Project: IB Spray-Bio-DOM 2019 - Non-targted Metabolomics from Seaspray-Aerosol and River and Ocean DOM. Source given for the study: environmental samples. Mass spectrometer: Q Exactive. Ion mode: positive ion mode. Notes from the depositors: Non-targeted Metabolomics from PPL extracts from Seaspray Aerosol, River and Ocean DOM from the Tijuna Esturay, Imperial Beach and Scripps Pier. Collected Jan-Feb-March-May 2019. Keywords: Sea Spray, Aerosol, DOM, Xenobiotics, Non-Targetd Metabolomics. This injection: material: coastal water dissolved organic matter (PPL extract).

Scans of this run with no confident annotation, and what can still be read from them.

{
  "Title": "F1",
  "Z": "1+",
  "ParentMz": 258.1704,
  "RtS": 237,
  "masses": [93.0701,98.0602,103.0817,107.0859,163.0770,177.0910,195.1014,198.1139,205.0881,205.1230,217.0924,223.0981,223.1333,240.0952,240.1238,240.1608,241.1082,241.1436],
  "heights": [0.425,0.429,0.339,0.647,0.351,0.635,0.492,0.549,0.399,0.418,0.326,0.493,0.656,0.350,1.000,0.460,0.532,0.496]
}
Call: Ion formula probably C13H24NO4+.

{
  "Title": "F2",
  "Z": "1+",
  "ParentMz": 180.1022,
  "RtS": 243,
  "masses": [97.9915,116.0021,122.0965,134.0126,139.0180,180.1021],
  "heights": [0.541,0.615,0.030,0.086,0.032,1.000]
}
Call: Ion formula probably C10H14NO2+. Some main peaks are unassigned, so the spectrum may be mixed.

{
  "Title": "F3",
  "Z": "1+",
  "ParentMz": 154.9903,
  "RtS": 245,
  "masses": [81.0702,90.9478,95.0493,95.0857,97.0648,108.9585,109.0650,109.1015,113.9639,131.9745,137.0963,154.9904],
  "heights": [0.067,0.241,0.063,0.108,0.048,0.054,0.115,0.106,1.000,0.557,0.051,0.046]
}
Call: Likely iron adduct ion: FeC4H7N2O+.

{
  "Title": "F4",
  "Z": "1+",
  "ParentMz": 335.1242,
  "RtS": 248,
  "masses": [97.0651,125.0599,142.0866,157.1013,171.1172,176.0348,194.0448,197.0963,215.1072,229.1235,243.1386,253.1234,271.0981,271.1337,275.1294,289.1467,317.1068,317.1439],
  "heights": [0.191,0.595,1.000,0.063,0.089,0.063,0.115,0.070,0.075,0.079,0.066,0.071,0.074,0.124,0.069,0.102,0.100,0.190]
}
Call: Ion formula probably C16H19N2O6+. This scan alone may not settle the call.
Peak formulas, by exact mass: 97.0651 C6H9O+; 125.0599 C7H9O2+; 142.0866 C7H12NO2+; 157.1013 C12H13+; 171.1172 C13H15+; 176.0348 C9H6NO3+; 194.0448 C9H8NO4+; 197.0963 C14H13O+; 215.1072 C14H15O2+; 229.1235 C15H17O2+

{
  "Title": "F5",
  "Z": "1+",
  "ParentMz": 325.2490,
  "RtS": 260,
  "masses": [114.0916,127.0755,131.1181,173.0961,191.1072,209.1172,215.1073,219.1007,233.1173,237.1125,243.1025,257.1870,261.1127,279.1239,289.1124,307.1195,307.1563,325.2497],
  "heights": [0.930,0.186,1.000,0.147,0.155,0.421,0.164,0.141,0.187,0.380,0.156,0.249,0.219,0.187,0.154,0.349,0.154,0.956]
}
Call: Ion formula probably C18H33N2O3+.
Peak formulas, by exact mass: 114.0916 C6H12NO+; 127.0755 C7H11O2+; 131.1181 C6H15N2O+; 173.0961 C12H13O+; 209.1172 C12H17O3+; 257.1870 C13H25N2O3+; 325.2497 C18H33N2O3+ precursor

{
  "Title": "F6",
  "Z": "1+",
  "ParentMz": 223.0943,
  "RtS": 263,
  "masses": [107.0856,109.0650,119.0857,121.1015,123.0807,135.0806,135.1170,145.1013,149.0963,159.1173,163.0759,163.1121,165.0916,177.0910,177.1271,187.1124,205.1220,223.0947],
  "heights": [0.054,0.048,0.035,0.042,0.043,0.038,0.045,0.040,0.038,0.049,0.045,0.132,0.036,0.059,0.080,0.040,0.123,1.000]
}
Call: Ion C10H16NaO4+, likely [M+Na]+ of C10H16O4; structure open.
Peak formulas, by exact mass: 107.0856 C8H11+; 109.0650 C7H9O+; 119.0857 C9H11+; 121.1015 C9H13+; 123.0807 C8H11O+; 135.0806 C9H11O+; 149.0963 C10H13O+; 163.0759 C10H11O2+; 165.0916 C10H13O2+; 223.0947 C10H16NaO4+ precursor

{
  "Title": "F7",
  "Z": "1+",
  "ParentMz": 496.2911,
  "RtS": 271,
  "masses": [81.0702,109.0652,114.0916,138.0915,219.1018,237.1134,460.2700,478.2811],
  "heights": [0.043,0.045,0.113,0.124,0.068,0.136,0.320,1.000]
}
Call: Ion C26H42NO8+, likely [M+H]+ of C26H41NO8; structure open.
Peak formulas, by exact mass: 81.0702 C6H9+; 109.0652 C7H9O+; 114.0916 C6H12NO+; 138.0915 C8H12NO+; 219.1018 C13H15O3+; 237.1134 C13H17O4+; 460.2700 C26H38NO6+; 478.2811 C26H40NO7+

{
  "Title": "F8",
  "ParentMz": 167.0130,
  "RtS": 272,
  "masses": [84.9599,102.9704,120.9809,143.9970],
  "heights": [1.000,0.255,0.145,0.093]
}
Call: Reads as inorganic or metal-containing ion.

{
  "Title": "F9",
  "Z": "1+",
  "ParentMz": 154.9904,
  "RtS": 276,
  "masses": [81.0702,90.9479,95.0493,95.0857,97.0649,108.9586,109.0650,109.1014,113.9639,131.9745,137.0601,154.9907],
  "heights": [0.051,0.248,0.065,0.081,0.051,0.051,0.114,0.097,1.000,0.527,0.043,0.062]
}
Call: Likely iron adduct ion: FeC4H7N2O+.

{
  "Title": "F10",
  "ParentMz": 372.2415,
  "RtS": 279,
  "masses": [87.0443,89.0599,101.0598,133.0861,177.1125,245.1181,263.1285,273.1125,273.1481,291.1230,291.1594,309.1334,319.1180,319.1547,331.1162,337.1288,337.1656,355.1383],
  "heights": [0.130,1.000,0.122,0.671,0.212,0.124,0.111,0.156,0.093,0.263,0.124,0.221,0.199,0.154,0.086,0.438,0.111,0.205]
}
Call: Small ions: 133.0861 C6H13O3+, 101.0598 C5H9O2+, 89.0599 C4H9O2+, 87.0443 C4H7O2+. Often a marker: 133.0861 (polyethylene glycol unit), 89.0599 (polyethylene glycol unit); isomers are possible.

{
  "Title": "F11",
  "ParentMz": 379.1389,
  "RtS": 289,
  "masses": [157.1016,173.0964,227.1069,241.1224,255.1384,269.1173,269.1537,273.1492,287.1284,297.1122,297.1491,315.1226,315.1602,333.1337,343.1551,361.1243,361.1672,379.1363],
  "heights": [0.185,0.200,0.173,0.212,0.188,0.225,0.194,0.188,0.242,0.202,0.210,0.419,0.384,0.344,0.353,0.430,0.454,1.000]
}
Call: Precursor loses CH2O2 to 333.1337, CH2O2 + H2O to 315.1226. Small ions: 157.1016 C12H13+.

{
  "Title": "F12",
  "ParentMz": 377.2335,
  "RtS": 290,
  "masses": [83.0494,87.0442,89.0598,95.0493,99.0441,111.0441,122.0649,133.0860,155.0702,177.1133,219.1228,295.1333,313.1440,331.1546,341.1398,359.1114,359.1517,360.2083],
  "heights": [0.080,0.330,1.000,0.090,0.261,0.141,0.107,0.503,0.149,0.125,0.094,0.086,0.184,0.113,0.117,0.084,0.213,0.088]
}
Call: Ion formula probably C22H33O5+.
Peak formulas, by exact mass: 83.0494 C5H7O+; 87.0442 C4H7O2+; 95.0493 C6H7O+; 99.0441 C5H7O2+; 111.0441 C6H7O2+; 155.0702 C8H11O3+; 219.1228 C10H19O5+

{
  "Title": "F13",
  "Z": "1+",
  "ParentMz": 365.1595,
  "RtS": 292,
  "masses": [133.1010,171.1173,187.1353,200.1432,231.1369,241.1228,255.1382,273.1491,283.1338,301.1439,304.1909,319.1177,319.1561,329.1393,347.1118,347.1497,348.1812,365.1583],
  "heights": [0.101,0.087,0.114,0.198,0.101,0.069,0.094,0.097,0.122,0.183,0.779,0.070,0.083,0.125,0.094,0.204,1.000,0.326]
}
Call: Ion C19H25O7+, likely [M+H]+ of C19H24O7; structure open. Some main peaks are unassigned, so the spectrum may be mixed.

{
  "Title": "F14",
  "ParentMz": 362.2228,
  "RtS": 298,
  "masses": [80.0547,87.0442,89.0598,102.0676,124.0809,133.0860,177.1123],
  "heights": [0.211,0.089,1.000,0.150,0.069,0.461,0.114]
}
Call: Small ions: 133.0860 C6H13O3+, 89.0598 C4H9O2+, 87.0442 C4H7O2+. Often a marker: 133.0860 (polyethylene glycol unit), 89.0598 (polyethylene glycol unit); isomers are possible.

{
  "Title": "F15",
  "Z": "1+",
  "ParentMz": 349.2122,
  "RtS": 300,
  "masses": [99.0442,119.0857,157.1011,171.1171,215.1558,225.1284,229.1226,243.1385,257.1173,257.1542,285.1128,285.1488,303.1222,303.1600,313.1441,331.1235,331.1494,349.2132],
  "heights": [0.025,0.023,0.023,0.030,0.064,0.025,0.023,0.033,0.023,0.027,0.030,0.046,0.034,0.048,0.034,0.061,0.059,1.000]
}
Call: Likely calcium adduct ion: CaC13H33N4O4+.

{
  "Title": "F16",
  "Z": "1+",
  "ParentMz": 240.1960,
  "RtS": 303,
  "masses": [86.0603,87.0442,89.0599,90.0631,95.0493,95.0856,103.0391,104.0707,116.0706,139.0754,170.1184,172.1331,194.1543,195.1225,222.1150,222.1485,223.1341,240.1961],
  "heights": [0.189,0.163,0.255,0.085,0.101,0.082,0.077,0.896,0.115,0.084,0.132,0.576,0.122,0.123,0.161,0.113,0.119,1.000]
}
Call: Ion C14H26NO2+, likely [M+H]+ of C14H25NO2; structure open.
Peak formulas, by exact mass: 86.0603 C4H8NO+; 87.0442 C4H7O2+; 95.0493 C6H7O+; 95.0856 C7H11+; 104.0707 C4H10NO2+; 116.0706 C5H10NO2+; 139.0754 C8H11O2+; 170.1184 C9H16NO2+; 172.1331 C9H18NO2+; 194.1543 C12H20NO+; 240.1961 C14H26NO2+ precursor
Chance of each structure for C14H25NO2 [M+H]+: CC(C)=CCN(CC=C(C)C)CCCC(=O)O (in silico): 11%; none of these: 89%

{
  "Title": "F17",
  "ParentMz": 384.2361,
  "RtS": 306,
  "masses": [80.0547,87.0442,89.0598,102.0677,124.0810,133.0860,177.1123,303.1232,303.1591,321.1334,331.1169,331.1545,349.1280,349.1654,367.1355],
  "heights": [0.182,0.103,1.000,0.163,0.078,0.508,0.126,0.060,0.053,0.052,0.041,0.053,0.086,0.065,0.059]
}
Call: Small ions: 133.0860 C6H13O3+, 89.0598 C4H9O2+, 87.0442 C4H7O2+. Often a marker: 133.0860 (polyethylene glycol unit), 89.0598 (polyethylene glycol unit); isomers are possible.

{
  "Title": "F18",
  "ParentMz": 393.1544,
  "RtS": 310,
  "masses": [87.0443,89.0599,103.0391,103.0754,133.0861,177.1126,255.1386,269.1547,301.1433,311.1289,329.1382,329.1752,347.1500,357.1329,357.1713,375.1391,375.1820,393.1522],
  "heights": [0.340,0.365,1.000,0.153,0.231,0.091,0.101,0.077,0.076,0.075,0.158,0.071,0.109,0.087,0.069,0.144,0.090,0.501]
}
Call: Formula candidates: C20H25O8+ (87% of fragment height). The first would be C20H24O8 as [M+H]+. Under C20H25O8+: main product ions: 357.1329 C20H21O6+, 347.1500 C19H23O6+, 329.1382 C19H21O5+, 311.1289 C19H19O4+, 301.1433 C18H21O4+, 269.1547 C18H21O2+, 255.1386 C17H19O2+, 177.1126 C8H17O4+, 133.0861 C6H13O3+, 103.0754 C5H11O2+, 103.0391 C4H7O3+, 89.0599 C4H9O2+, 87.0443 C4H7O2+. Precursor loses CH2O2 to 347.1500, CH2O2 + H2O to 329.1382.

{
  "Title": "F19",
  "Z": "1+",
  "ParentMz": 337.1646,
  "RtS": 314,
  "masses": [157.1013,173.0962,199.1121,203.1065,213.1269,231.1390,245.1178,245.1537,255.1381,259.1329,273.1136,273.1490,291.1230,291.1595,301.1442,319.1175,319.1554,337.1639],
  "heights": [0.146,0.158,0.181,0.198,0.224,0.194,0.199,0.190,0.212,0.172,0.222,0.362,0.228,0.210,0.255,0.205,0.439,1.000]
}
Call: Ion C18H25O6+, likely [M+H]+ of C18H24O6; structure open.
Peak formulas, by exact mass: 157.1013 C12H13+; 173.0962 C12H13O+; 199.1121 C14H15O+; 203.1065 C13H15O2+; 213.1269 C15H17O+; 231.1390 C15H19O2+; 245.1178 C15H17O3+; 245.1537 C16H21O2+; 255.1381 C17H19O2+; 259.1329 C16H19O3+; 273.1490 C17H21O3+; 291.1230 C16H19O5+; 291.1595 C17H23O4+; 301.1442 C18H21O4+; 337.1639 C18H25O6+ precursor

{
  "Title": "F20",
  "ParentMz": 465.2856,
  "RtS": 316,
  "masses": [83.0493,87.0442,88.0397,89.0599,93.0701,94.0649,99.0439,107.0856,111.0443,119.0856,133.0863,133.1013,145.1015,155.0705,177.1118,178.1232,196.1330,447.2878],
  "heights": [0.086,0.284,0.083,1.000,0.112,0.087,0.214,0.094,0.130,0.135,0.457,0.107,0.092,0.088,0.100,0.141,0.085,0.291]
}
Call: Small ions: 155.0705 C8H11O3+, 145.1015 C11H13+, 133.1013 C10H13+, 133.0863 C6H13O3+, 119.0856 C9H11+, 111.0443 C6H7O2+, 107.0856 C8H11+, 99.0439 C5H7O2+, 94.0649 C6H8N+, 93.0701 C7H9+, 89.0599 C4H9O2+, 88.0397 C3H6NO2+, 87.0442 C4H7O2+, 83.0493 C5H7O+. Often a marker: 133.0863 (polyethylene glycol unit), 89.0599 (polyethylene glycol unit); isomers are possible.

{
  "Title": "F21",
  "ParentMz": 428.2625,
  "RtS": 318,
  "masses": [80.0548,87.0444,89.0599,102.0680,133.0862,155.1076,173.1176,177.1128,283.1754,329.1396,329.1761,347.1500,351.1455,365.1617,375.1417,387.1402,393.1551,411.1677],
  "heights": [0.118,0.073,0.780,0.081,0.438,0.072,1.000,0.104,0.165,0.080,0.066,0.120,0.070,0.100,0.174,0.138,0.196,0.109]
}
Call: Small ions: 173.1176 C9H17O3+, 133.0862 C6H13O3+, 89.0599 C4H9O2+, 87.0444 C4H7O2+. Often a marker: 133.0862 (polyethylene glycol unit), 89.0599 (polyethylene glycol unit); isomers are possible.

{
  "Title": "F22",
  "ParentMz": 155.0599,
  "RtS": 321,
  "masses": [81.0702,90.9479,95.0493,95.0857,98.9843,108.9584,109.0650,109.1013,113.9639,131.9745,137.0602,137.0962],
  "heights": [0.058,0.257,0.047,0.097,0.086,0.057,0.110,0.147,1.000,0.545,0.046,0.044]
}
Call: Small ions: 109.0650 C7H9O+, 81.0702 C6H9+.

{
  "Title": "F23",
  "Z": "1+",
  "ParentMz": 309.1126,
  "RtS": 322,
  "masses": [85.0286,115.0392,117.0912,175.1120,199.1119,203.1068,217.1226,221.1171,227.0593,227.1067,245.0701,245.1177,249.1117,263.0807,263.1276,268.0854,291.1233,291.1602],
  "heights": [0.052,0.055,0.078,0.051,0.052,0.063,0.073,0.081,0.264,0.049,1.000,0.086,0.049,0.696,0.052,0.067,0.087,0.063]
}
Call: Small ions: 117.0912 C6H13O2+, 115.0392 C5H7O3+, 85.0286 C4H5O2+.

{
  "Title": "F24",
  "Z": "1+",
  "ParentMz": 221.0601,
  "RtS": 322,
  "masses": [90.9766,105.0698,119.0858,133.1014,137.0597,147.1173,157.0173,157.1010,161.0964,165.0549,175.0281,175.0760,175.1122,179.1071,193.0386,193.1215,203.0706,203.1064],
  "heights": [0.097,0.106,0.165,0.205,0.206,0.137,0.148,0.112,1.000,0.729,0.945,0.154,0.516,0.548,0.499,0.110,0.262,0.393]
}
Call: No annotation.

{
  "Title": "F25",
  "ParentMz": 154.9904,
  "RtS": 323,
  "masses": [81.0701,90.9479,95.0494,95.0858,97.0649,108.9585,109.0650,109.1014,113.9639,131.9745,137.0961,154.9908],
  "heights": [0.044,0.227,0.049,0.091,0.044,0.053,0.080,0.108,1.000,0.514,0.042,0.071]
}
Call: Likely iron adduct ion: FeC4H7N2O+.
